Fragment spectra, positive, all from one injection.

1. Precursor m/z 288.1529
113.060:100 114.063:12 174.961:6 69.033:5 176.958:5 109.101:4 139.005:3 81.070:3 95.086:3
Fragments with one fitting formula: 69.033 C4H5O+. Observed at 11 s.

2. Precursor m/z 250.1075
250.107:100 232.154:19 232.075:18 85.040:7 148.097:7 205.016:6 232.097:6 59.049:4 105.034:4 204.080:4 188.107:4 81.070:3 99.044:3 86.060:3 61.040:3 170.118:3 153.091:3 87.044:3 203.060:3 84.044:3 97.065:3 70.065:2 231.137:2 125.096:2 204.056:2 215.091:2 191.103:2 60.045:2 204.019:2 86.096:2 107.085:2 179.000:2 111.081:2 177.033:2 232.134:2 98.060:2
Best ion formula, uncertain: C13H16NO4+. Another ion of the same compound would help confirm this. Observed at 25 s.

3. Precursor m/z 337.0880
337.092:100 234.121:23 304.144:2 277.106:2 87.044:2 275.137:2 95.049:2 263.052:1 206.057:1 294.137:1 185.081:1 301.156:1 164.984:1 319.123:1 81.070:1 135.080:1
Fragments with one fitting formula: 95.049 C6H7O+, 87.044 C4H7O2+. Observed at 108 s.

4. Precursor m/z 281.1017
263.091:100[C14H15O5+ (loss of H2O)] 259.026:76 81.033:72[C5H5O+] 281.100:65[precursor] 221.081:56[C12H13O4+ (loss of C2H4O2)] 241.016:42 235.096:25[C13H15O4+ (loss of CH2O2)] 220.073:19[C12H12O4+•] 204.078:18[C12H12O3+•] 209.081:18[C11H13O4+ (loss of C3H4O2)] 223.095:17 191.070:16[C11H11O3+ (loss of C3H6O3)] 123.042:14 181.085:13[C10H13O3+] 263.124:13 195.102:12[C11H15O3+ (loss of C3H2O3)] 234.089:10[C13H14O4+•] 251.090:10 99.044:10[C5H7O2+] 219.065:10[C12H11O4+ (loss of C2H6O2)] 221.113:10 192.079:10 219.099:9 87.044:9[C4H7O2+] 55.018:8[C3H3O+] 206.058:8 250.083:8 207.101:8[C12H15O3+ (loss of C2H2O3)] 264.093:8 248.067:8 149.023:8[C8H5O3+] 81.070:7[C6H9+] 176.083:7 89.060:7[C4H9O2+] 277.036:6 185.080:6
Ion C14H17O6+, likely [M+H]+ of C14H16O6; structure open. Estimated probability 0.80. Observed at 141 s.

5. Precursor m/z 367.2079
367.210:100[precursor] 101.060:12[C5H9O2+] 99.044:9[C5H7O2+] 349.204:8 331.196:6 59.049:6[C3H7O+] 95.085:5[C7H11+] 123.080:5[C8H11O+] 107.086:5[C8H11+] 275.200:5[C18H27O2+ (loss of H5NaO4)] 93.070:5[C7H9+] 81.070:4[C6H9+] 165.091:4[C10H13O2+] 109.065:4[C7H9O+] 149.096:4[C10H13O+] 97.065:4[C6H9O+] 163.112:4[C11H15O+] 211.094:4[C9H16NaO4+] 125.096:4[C8H13O+] 133.101:3[C10H13+] 121.101:3[C9H13+] 111.080:3[C7H11O+] 135.080:3[C9H11O+] 119.085:3[C9H11+] 145.101:3[C11H13+] 183.101:3[C10H15O3+] 267.158:3 151.112:3[C10H15O+] 95.049:3[C6H7O+] 109.101:3[C8H13+] 167.106:3[C10H15O2+] 335.091:3 137.096:3[C9H13O+] 125.060:3[C7H9O2+] 155.106:3[C9H15O2+] 71.049:3[C4H7O+]
Best ion formula, uncertain: C18H32NaO6+. A better scan would help confirm this. Estimated probability 0.77. Observed at 265 s.

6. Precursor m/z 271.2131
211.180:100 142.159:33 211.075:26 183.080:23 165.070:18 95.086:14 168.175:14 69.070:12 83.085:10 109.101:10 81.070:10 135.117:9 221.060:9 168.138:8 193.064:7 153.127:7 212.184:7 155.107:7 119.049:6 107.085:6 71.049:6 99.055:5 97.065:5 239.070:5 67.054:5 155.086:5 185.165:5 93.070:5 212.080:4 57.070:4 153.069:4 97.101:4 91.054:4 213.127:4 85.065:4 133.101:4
Fragments with one fitting formula: 168.175 C11H22N+, 168.138 C10H18NO+, 142.159 C9H20N+, 135.117 C10H15+, 109.101 C8H13+, 107.085 C8H11+, 99.055 C4H7N2O+, 95.086 C7H11+, 83.085 C6H11+, 81.070 C6H9+, 71.049 C4H7O+, 69.070 C5H9+, 67.054 C5H7+. Observed at 280 s.

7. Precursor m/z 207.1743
207.174:100[precursor] 84.960:92 189.164:86[C14H21+ (loss of H2O)] 143.997:63 95.085:48[C7H11+] 81.070:36[C6H9+] 109.101:35[C8H13+ (loss of C6H10O)] 149.096:30[C10H13O+ (loss of C4H10)] 133.101:29[C10H13+ (loss of C4H10O)] 167.013:27 125.986:24 147.117:23[C11H15+ (loss of C3H8O)] 67.054:22[C5H7+] 102.970:22 119.085:20[C9H11+ (loss of C5H12O)] 123.117:20[C9H15+ (loss of C5H8O)] 107.085:19[C8H11+] 73.065:18[C4H9O+] 121.101:15[C9H13+ (loss of C5H10O)] 161.132:14[C12H17+ (loss of C2H6O)] 179.070:13 93.070:13[C7H9+] 167.106:13 69.070:12[C5H9+] 105.070:11[C8H9+] 189.128:11 85.065:11[C5H9O+] 120.981:10 91.054:10[C7H7+] 163.148:10[C12H19+ (loss of C2H4O)] 147.044:9 123.080:9[C8H11O+ (loss of C6H12)] 162.007:9 149.132:9[C11H17+ (loss of C3H6O)] 135.117:8[C10H15+ (loss of C4H8O)] 164.047:8
Ion C14H23O+, likely [M+H]+ of C14H22O; structure open. Estimated probability 0.73. Observed at 337 s.

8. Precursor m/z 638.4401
184.073:100[C5H15NO4P+] 89.060:12 638.445:7[precursor] 86.096:6[C5H12N+] 133.086:6 553.298:4
Tentatively the lipid PC O-24:1;O2 (C32H64NO9P, [M+H]+). Estimated probability 0.71. Observed at 421 s.

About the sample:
Source given for the study: built environment
Acquired on: Q Exactive
Preparation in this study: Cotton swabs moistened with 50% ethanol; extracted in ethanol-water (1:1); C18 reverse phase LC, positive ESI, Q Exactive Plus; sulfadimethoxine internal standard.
Setting: teaching building
Surface location: stair_handrail
Method: C18 positive ESI Q Exactive Plus
Extract: 50% ethanol
Material: metal surface swab
Title: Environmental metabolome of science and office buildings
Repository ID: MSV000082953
